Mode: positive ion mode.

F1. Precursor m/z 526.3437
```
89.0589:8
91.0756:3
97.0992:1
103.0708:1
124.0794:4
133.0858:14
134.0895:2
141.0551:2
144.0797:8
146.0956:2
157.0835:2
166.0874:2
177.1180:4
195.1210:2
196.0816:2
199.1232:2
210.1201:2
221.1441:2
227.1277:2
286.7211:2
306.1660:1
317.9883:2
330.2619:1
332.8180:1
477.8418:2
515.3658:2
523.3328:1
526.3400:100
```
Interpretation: Low-mass fragments fit 146.0956 C10H12N+, 141.0551 C7H9O3+, 91.0756 C4H11O2+, 89.0589 C4H9O2+. Possible markers: 89.0589 (polyethylene glycol unit). No formula scored well. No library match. Eluted at 373 s.

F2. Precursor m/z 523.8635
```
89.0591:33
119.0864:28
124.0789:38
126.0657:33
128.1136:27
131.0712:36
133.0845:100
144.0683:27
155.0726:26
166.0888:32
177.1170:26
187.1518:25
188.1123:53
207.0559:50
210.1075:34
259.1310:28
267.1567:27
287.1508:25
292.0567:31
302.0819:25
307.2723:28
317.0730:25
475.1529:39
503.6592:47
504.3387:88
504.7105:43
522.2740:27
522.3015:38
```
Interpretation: Low-mass fragments fit 119.0864 C9H11+, 89.0591 C4H9O2+. Possible markers: 89.0591 (polyethylene glycol unit). No formula scored well. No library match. Eluted at 375 s.

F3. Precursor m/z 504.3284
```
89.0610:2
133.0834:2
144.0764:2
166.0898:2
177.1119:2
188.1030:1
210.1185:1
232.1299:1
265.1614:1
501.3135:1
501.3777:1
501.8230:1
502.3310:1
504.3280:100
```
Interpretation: Ion formula probably C29H46NO6+. This spectrum alone may not be enough to confirm it. Eluted at 375 s.

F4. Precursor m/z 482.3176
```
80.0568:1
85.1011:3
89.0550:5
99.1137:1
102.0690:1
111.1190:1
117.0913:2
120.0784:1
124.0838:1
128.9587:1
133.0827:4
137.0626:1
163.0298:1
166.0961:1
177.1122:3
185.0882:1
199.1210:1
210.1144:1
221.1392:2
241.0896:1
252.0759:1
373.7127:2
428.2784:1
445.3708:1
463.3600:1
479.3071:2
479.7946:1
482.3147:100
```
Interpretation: Low-mass fragments fit 117.0913 C6H13O2+, 85.1011 C6H13+. No formula scored well. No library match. Eluted at 376 s.

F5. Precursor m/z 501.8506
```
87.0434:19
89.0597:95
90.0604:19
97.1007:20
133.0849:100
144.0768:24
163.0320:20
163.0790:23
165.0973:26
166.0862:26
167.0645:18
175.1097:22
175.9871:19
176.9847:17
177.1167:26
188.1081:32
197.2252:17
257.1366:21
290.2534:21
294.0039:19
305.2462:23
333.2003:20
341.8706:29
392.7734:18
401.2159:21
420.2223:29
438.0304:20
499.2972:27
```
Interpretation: Low-mass fragments fit 97.1007 C7H13+, 89.0597 C4H9O2+, 87.0434 C4H7O2+. Possible markers: 89.0597 (polyethylene glycol unit). No formula scored well. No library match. Eluted at 376 s.

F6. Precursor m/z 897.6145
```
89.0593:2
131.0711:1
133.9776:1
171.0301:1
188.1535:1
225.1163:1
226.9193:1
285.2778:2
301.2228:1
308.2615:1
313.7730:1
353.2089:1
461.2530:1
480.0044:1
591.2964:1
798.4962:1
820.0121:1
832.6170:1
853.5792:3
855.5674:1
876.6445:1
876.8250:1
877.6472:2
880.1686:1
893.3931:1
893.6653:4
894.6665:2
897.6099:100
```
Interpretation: Losses from the precursor: C3H6 to 855.5674. Low-mass fragments fit 131.0711 C6H11O3+, 89.0593 C4H9O2+. Possible markers: 89.0593 (polyethylene glycol unit). No formula scored well. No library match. Eluted at 378 s.

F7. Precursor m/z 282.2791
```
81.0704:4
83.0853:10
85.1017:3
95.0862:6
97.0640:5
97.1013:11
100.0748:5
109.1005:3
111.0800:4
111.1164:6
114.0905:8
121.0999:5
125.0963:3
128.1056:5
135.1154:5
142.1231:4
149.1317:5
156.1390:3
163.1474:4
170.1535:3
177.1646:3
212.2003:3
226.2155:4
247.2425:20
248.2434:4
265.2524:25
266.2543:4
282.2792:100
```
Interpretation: Tentatively the lipid FA 18:1 amide (C18H35NO, [M+H]+). (p = 0.54). Eluted at 383 s.
Peaks: m/z 282.2792 precursor | m/z 265.2524 C18H33O+ (loss of NH3) | m/z 247.2425 C18H31+ (loss of H2O + NH3) | m/z 226.2155 C14H28NO+ (loss of C4H8) | m/z 212.2003 C13H26NO+ (loss of C5H10) | m/z 170.1535 C10H20NO+ | m/z 156.1390 C9H18NO+ | m/z 149.1317 C11H17+ | m/z 142.1231 C8H16NO+ | m/z 125.0963 C8H13O+ | m/z 114.0905 C6H12NO+ | m/z 111.1164 C8H15+ | m/z 111.0800 C7H11O+ | m/z 109.1005 C8H13+ | m/z 100.0748 C5H10NO+ | m/z 97.1013 C7H13+ | m/z 97.0640 C6H9O+ | m/z 95.0862 C7H11+ | m/z 85.1017 C6H13+ | m/z 83.0853 C6H11+ | m/z 81.0704 C6H9+

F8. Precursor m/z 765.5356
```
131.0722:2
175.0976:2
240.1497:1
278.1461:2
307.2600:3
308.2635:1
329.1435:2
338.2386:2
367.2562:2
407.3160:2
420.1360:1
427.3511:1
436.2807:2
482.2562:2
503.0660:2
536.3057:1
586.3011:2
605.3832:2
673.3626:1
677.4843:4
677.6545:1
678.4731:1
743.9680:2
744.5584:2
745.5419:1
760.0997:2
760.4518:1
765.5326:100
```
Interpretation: Ion formula probably C38H78NaO13+. This ion alone may not settle the call. Eluted at 383 s.
